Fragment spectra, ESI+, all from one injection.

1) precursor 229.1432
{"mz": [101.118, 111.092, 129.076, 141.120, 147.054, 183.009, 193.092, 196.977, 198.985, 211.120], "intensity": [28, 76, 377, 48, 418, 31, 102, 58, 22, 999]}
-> Ion formula C12H21O4+; adduct and structure open. This scan alone may not settle the call. Some main peaks are unassigned, so the spectrum may be mixed. Retention time: 19.0 min.

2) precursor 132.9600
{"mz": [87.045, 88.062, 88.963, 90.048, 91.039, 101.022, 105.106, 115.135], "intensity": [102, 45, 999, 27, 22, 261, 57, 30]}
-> Reads as inorganic or metal-containing ion. This scan alone may not settle the call. (p = 0.78). Retention time: 19.0 min.

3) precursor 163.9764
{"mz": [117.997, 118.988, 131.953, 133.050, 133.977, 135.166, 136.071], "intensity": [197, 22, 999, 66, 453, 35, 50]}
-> Reads as inorganic or metal-containing ion. This scan alone may not settle the call. (p = 0.70). Retention time: 18.9 min.

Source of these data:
Sample origin: Homo sapiens
Mass spectrometer: LTQ Orbitrap Velos (Thermo Scientific)
Study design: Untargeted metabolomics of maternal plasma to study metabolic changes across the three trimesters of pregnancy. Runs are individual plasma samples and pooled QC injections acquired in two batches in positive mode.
Material: maternal plasma
Study: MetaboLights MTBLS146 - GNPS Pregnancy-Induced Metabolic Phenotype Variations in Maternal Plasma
Keywords: Homo sapiens
